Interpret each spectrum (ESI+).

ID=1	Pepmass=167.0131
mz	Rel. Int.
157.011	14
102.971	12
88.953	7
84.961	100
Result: Likely inorganic or metal-containing ion. Retention time: 2.8 min.

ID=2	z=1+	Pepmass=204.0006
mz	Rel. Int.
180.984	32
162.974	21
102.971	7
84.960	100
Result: Likely inorganic or metal-containing ion. Retention time: 2.8 min.

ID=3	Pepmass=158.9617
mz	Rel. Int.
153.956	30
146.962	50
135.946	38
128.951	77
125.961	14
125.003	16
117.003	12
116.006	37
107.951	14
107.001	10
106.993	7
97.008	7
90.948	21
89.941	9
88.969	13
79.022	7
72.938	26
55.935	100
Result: Likely inorganic or metal-containing ion. A better scan would help confirm this. Retention time: 2.8 min.

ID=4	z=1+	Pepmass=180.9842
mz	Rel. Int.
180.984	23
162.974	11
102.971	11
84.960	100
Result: Likely inorganic or metal-containing ion. Retention time: 2.8 min.

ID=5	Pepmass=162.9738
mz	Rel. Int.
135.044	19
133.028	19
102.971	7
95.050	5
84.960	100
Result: Likely calcium adduct ion: CaC3H7O3S+. Retention time: 2.8 min.

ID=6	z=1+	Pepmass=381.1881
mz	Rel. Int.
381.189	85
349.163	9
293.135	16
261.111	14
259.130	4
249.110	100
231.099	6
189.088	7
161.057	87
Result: Likely formula C18H30O7 ([M+Na]+, ion C18H30NaO7+). A better scan would help confirm this. Retention time: 2.8 min.
Peak formulas, by exact mass: 381.189 = C18H30NaO7+ (precursor) | 349.163 = C17H26NaO6+ | 261.111 = C13H18NaO4+ | 259.130 = C14H20NaO3+ | 249.110 = C12H18NaO4+ | 231.099 = C12H16NaO3+ | 161.057 = C8H10NaO2+

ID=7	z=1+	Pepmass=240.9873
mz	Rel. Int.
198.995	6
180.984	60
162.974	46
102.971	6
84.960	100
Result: Likely inorganic or metal-containing ion. Retention time: 2.9 min.

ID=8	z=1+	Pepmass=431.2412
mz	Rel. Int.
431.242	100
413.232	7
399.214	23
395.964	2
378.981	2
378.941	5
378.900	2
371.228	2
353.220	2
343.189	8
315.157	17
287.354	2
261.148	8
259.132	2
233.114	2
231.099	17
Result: Ion formula probably C23H36NaO6+. Retention time: 2.9 min.
Peak formulas, by exact mass: 431.242 = C23H36NaO6+ (precursor) | 413.232 = C23H34NaO5+ | 399.214 = C22H32NaO5+ | 343.189 = C19H28NaO4+ | 315.157 = C17H24NaO4+ | 261.148 = C14H22NaO3+ | 259.132 = C14H20NaO3+ | 231.099 = C12H16NaO3+

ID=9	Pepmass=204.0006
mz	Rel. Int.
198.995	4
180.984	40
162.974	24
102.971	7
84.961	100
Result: Likely inorganic or metal-containing ion. Retention time: 2.9 min.

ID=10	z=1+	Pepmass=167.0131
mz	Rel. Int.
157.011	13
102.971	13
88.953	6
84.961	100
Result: Likely inorganic or metal-containing ion. Retention time: 2.9 min.

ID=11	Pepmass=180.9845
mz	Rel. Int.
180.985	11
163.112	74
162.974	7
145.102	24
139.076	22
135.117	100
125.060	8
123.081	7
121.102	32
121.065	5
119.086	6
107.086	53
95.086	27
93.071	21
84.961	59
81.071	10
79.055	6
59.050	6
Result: Likely inorganic or metal-containing ion. A better scan would help confirm this. Retention time: 2.9 min.

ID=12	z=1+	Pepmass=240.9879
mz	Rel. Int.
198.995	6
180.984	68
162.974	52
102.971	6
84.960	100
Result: Likely inorganic or metal-containing ion. Retention time: 2.9 min.

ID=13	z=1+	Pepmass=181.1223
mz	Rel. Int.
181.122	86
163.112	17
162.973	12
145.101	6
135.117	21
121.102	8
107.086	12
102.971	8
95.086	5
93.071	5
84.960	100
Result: Ion formula C11H17O2+; adduct and structure open. Retention time: 2.9 min.

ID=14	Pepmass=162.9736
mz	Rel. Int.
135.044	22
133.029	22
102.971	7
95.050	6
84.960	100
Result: Likely calcium adduct ion: CaC3H7O3S+. Retention time: 2.9 min.

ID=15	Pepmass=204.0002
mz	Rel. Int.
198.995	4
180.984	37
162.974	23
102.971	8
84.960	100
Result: Likely inorganic or metal-containing ion. Retention time: 2.9 min.

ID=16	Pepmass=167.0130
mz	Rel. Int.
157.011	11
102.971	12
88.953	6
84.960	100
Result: Likely calcium adduct ion: CaC5H7N2O2+. Retention time: 2.9 min.

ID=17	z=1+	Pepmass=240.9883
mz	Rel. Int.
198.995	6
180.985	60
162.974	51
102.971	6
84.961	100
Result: Likely inorganic or metal-containing ion. Retention time: 2.9 min.

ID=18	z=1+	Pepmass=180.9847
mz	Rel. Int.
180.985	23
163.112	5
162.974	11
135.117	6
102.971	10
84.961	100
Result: Likely inorganic or metal-containing ion. Retention time: 2.9 min.

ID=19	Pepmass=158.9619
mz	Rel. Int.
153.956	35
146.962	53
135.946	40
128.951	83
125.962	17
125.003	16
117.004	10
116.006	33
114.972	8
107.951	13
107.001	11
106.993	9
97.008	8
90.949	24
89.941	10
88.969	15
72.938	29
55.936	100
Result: Likely inorganic or metal-containing ion. A better scan would help confirm this. Retention time: 3.0 min.

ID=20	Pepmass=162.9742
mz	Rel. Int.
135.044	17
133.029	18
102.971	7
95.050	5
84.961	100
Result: Likely calcium adduct ion: CaC3H7O3S+. Retention time: 3.0 min.

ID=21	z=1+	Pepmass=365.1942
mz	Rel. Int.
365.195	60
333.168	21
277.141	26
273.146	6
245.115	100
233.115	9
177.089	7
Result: Likely formula C18H30O6 ([M+Na]+, ion C18H30NaO6+). A better scan would help confirm this. Retention time: 3.0 min.
Peak formulas, by exact mass: 365.195 = C18H30NaO6+ (precursor) | 333.168 = C17H26NaO5+ | 277.141 = C14H22NaO4+ | 245.115 = C13H18NaO3+ | 233.115 = C12H18NaO3+ | 177.089 = C9H14NaO2+

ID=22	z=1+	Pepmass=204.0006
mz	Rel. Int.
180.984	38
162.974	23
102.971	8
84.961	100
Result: Likely inorganic or metal-containing ion. Retention time: 3.0 min.

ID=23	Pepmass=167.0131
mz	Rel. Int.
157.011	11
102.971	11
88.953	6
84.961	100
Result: Likely inorganic or metal-containing ion. Retention time: 3.0 min.

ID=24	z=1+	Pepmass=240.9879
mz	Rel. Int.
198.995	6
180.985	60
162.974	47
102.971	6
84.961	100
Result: Likely inorganic or metal-containing ion. Retention time: 3.0 min.

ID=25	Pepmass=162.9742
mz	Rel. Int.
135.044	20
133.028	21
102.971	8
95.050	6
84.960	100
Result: Likely calcium adduct ion: CaC3H7O3S+. Retention time: 3.0 min.

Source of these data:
Organism or sample type: Givotia madagascariensis
MS platform: Q Exactive
Study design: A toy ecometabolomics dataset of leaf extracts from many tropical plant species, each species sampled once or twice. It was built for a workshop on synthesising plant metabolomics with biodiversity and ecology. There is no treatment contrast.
Material: leaves
Method: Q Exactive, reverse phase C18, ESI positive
Extract: ethyl acetate (100%)
Data set: sdiv ecometabolomics toydataset
MassIVE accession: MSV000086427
